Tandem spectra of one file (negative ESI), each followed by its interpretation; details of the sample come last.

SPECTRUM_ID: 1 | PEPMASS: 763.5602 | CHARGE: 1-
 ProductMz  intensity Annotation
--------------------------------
   717.568         21
   703.537        100 C38H76N2O7P- (loss of C2H4O2)
   627.518         36
   625.257          4
   609.510          5
   578.484         14
   577.483          7
   398.870          4
   306.220          4
   295.227          6
   282.251          7
   281.247          9 C18H33O2-
   266.273          4
   168.042         16 C4H11NO4P-
Assignment: Likely the lipid SM 34:1;O3 (C39H79N2O7P, [M+HCOO]-). This scan alone may not settle the call. (p = 0.72). Elutes at 285 s. Collision energy 35.

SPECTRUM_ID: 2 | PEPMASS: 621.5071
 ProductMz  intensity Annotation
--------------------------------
   621.508          3 precursor
   575.466         81 C36H63O5- (loss of C2H6O)
   311.221         42 C18H31O4-
   309.279          3
   293.211         35 C18H29O3-
   281.247        100 C18H33O2-
   275.200          2
   211.133         11 C12H19O3-
   199.133          2
   197.117          4
Assignment: Tentative composition C38H69O6-. (p = 0.55) The spectrum may be mixed. Elutes at 289 s. Collision energy 35.

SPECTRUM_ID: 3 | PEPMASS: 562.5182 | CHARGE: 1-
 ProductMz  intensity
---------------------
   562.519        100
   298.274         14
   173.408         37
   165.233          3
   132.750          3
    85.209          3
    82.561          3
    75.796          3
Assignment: Tentative composition C36H68NO3-. This scan alone may not settle the call. Elutes at 292 s. Collision energy 35.

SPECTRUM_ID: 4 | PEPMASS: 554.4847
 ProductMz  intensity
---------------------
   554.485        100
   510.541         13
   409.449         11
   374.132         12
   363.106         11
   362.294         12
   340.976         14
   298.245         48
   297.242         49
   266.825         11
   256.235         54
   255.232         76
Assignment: Composition C34H65O5-; not identified further. What was isolated is the M+1 isotope of that ion. Elutes at 298 s. Collision energy 35.

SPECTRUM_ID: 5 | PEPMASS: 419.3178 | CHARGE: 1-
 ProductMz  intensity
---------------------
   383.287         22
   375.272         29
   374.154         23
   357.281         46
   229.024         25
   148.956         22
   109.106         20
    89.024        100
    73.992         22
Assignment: Tentative formulas, best first: C26H43O4- (score 0.21, explains 33%). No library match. Elutes at 300 s. Collision energy 35.

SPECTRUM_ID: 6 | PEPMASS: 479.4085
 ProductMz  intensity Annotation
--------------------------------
   311.272          8
   281.247        100 C18H33O2- (loss of C12H22O2)
   245.802          9
   217.817          8
   215.163          8 C12H23O3-
   125.888          8
    80.061          8
Assignment: Tentative composition C30H55O4-. (p = 0.55). Elutes at 302 s. Collision energy 35.
Candidates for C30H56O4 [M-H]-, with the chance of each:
- 2-[(Z)-octadec-9-enoyl]oxydodecanoic acid, CCCCCCCCC=CCCCCCCCC(=O)OC(CCCCCCCCCC)C(=O)O: 23%
- 7-[(Z)-octadec-9-enoyl]oxydodecanoic acid, CCCCCCCCC=CCCCCCCCC(=O)OC(CCCCC)CCCCCC(=O)O: 12%
- 3-[(Z)-octadec-9-enoyl]oxydodecanoic acid, CCCCCCCCC=CCCCCCCCC(=O)OC(CCCCCCCCC)CC(=O)O: 11%
- other: 54%

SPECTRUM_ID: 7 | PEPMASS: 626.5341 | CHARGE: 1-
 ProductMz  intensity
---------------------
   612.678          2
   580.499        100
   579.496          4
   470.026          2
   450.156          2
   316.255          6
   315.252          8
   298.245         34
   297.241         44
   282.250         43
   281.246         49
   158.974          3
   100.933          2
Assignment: Tentative composition C37H72NO6-. This scan alone may not settle the call. Elutes at 303 s. Collision energy 35.

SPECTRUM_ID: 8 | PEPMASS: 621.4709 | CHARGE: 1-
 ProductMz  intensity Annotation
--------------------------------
   575.465         80 C34H64NaO5- (loss of CH2O2)
   311.221         29
   293.211         31
   281.247        100
   275.200          6
   185.117          3
   171.102         13 C9H15O3-
Assignment: Tentative composition C35H66NaO7-. Another ion of the same compound would help confirm this. (p = 0.87). Elutes at 304 s. Collision energy 35.

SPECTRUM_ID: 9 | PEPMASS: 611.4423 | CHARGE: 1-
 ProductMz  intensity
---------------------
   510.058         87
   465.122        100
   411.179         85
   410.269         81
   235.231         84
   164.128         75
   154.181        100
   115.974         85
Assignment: Tentative composition C36H64ClO5-. Another ion of the same compound would help confirm this. Much of the strong signal is not assigned to this ion. Elutes at 310 s. Collision energy 35.

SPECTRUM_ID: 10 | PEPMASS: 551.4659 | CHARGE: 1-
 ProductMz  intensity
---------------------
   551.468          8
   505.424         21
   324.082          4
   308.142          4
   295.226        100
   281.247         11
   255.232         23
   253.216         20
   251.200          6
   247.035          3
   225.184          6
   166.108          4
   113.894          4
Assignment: Precursor loses C2H6O to 505.424. Tentative formulas, best first: C34H63O5- (score 0.84, explains 76%). Top candidate: [M-H]- of C34H64O5. Assuming C34H63O5-: fragment formulas: 505.424 C32H57O4-, 295.226 C18H31O3-, 281.247 C18H33O2-, 255.232 C16H31O2-, 253.216 C16H29O2-, 251.200 C16H27O2-, 225.184 C14H25O2-. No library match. Elutes at 311 s. Collision energy 35.

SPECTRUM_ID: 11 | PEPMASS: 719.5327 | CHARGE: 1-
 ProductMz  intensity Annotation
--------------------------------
   659.510        100 C36H72N2O6P- (loss of C2H4O2)
   168.042         19 C4H11NO4P-
Assignment: Tentative composition C38H76N2O8P-. (p = 0.74). Elutes at 317 s. Collision energy 35.

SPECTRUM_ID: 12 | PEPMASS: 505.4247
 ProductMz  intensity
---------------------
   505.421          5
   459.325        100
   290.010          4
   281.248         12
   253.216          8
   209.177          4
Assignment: Tentative composition C32H57O4-. This scan alone may not settle the call. Much of the strong signal is not assigned to this ion. Elutes at 317 s. Collision energy 35.

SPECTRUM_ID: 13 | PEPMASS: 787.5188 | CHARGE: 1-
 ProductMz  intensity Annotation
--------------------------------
   659.511         57
   571.350         15
   557.300         15
   509.826         17
   494.686         19
   446.357         17 C26H49NNaO3-
   420.346         14
   414.114         14
   294.048         16
   188.976         16 C2H2N2NaO7-
   118.988          9 CH5NaO3P-
   118.105         10
   112.985        100 C2H2NaO4-
   105.002          8
Assignment: Tentative composition C39H77N2NaO10P-. Another ion of the same compound would help confirm this. (p = 0.57). Elutes at 318 s. Collision energy 35.

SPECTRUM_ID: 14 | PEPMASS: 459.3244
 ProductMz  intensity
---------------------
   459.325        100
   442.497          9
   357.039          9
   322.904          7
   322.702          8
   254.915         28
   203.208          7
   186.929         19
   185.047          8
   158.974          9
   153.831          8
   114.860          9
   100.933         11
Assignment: Tentative composition C32H43O2-. Another ion of the same compound would help confirm this. Elutes at 318 s. Collision energy 35.

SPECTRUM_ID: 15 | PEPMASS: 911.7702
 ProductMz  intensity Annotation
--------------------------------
   579.497         94 C36H67O5-
   458.954         10
   405.973         10
   377.153          9
   372.418         10
   315.252         21 C18H35O4-
   297.242         72 C18H33O3-
   281.247        100 C18H33O2-
   261.002          9
   230.274          9
   189.018         10
   169.872          8
   168.103          9
   122.001          6
Assignment: Tentative composition C58H103O7-. (p = 0.59). Elutes at 320 s. Collision energy 35.

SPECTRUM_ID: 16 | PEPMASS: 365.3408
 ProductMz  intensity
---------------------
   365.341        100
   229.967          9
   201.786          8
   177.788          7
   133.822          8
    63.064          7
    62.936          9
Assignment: Tentative composition C24H45O2-. Another ion of the same compound would help confirm this. Elutes at 321 s. Collision energy 35.

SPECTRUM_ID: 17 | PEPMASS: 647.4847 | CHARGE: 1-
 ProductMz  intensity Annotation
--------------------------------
   647.484         88 precursor
   601.479         32 C36H66NaO5- (loss of CH2O2)
   579.496         37
   337.234          3
   315.252         12 C18H35O4-
   307.264          2
   297.242         81
   281.247        100
   279.232          4
   171.102          3
Assignment: Tentative composition C37H68NaO7-. Another ion of the same compound would help confirm this. (p = 0.86). Elutes at 321 s. Collision energy 35.

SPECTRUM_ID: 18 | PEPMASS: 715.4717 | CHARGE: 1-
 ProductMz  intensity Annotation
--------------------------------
   690.458         10
   647.918         10
   647.535          8
   647.489        100
   601.990          8
   601.483         39
   579.501         15
   346.734          9
   315.255         12 C18H35O4-
   297.244         72 C18H33O3-
   281.249         96 C18H33O2-
   112.986         69  C2F3O2-
   104.915          8
    88.894         10
Assignment: C40H66F3O7-; most likely C38H66O5 as [M+CF3COO]-. No structure assigned. Another ion of the same compound would help confirm this. (p = 0.72). Elutes at 322 s. Collision energy 35.

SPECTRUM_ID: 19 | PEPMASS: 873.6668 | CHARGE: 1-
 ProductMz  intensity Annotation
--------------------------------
   813.645        100 C46H90N2O7P- (loss of C2H4O2)
   168.042          9 C4H11NO4P-
Assignment: Likely the lipid SM 42:2;O3 (C47H93N2O7P, [M+HCOO]-). This scan alone may not settle the call. (p = 0.77). Elutes at 322 s. Collision energy 35.

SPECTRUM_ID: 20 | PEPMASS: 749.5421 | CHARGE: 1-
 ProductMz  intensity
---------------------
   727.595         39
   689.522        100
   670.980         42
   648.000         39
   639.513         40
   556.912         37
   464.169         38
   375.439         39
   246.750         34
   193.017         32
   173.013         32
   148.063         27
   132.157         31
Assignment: Tentative composition C39H78N2O9P-. This scan alone may not settle the call. Much of the strong signal is not assigned to this ion. Elutes at 329 s. Collision energy 35.

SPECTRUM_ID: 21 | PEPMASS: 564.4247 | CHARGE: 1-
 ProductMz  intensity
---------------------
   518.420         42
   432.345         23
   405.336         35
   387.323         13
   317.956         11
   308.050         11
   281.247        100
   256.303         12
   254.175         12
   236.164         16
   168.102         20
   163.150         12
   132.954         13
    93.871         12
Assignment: Precursor loses CH2O2 to 518.420. Tentative formulas, best first: C33H58NO6- (score 0.68, explains 65%). Assuming C33H58NO6-: fragment formulas: 518.420 C32H56NO4-, 432.345 C27H46NO3-, 405.336 C26H45O3-, 387.323 C26H43O2-, 281.247 C18H33O2-, 254.175 C14H24NO3-, 236.164 C14H22NO2-, 168.102 C9H14NO2-. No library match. Elutes at 331 s. Collision energy 35.

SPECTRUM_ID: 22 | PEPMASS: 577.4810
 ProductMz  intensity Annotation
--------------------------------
   577.482          9 precursor
   531.440         53 C34H59O4- (loss of C2H6O)
   459.231          2
   295.227         27 C18H31O3-
   281.247         19 C18H33O2-
   279.232         12 C18H31O2-
   277.216         32 C18H29O2-
   253.216        100 C16H29O2-
   251.201          4
Assignment: C36H65O5-; most likely C36H66O5 as [M-H]-. No structure assigned. (p = 0.74). Elutes at 331 s. Collision energy 35.

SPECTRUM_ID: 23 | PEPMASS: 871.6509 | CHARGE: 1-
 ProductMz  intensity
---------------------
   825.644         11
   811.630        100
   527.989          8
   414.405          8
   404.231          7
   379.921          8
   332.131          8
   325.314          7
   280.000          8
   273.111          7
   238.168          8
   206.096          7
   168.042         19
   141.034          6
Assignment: Precursor loses CH2O2 to 825.644, C2H4O2 to 811.630. No confident formula. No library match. Elutes at 334 s. Collision energy 35.

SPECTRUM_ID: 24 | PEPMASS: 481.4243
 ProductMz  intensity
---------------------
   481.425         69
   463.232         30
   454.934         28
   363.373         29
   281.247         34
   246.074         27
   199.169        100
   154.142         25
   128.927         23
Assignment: Tentative composition C30H57O4-. The spectrum may be mixed. Elutes at 336 s. Collision energy 35.

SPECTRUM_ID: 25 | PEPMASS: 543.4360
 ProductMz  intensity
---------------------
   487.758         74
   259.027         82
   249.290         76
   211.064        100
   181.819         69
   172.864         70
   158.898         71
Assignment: Tentative composition C35H59O4-. Another ion of the same compound would help confirm this. Much of the strong signal is not assigned to this ion. Elutes at 337 s. Collision energy 35.

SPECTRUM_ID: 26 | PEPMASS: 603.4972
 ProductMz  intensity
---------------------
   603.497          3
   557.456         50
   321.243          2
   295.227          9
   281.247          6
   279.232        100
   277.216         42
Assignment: Precursor loses C2H6O to 557.456. Tentative formulas, best first: C38H67O5- (score 0.85, explains 85%). Assuming C38H67O5-: main product ions: 557.456 C36H61O4-, 295.227 C18H31O3-, 281.247 C18H33O2-, 279.232 C18H31O2-, 277.216 C18H29O2-. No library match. The spectrum may be mixed. Elutes at 340 s. Collision energy 35.

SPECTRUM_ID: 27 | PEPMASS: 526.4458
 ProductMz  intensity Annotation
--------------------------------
   480.440        100 C30H58NO3- (loss of CH2O2)
   384.054         11
   299.854          9
   258.248         11
   252.232         11 C16H30NO-
   224.201         17 C14H26NO-
   206.838         12
   186.928         13
   169.049         11  C8H9O4-
   140.917         10
    85.884          9
Assignment: Tentative composition C31H60NO5-. (p = 0.79). Elutes at 341 s. Collision energy 35.

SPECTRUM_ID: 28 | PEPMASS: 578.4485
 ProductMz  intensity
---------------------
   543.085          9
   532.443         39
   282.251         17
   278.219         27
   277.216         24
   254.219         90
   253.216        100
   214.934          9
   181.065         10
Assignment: Composition C35H61O6-; not identified further. What was isolated is the M+1 isotope of that ion. (p = 0.94) The spectrum may be mixed. Elutes at 342 s. Collision energy 35.

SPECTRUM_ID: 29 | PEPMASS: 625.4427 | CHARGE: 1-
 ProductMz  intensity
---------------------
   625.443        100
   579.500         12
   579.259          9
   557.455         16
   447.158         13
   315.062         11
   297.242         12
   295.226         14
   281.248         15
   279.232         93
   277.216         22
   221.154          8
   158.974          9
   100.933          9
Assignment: Tentative formulas, best first: C34H61N2O8- (score 0.48, explains 66%). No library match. Elutes at 343 s. Collision energy 35.

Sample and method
Organism: Homo sapiens
MS platform: Obitrap ID-X Tribrid
Study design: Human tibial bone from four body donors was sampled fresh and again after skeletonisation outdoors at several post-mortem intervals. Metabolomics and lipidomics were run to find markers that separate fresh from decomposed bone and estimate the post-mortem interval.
Decomposition stage: Skeletonised
Clinical group: deceased body donor
Method: HILIC, negative ESI, metabolomics
Time: 872 days post-mortem
Material: tibial bone
Project: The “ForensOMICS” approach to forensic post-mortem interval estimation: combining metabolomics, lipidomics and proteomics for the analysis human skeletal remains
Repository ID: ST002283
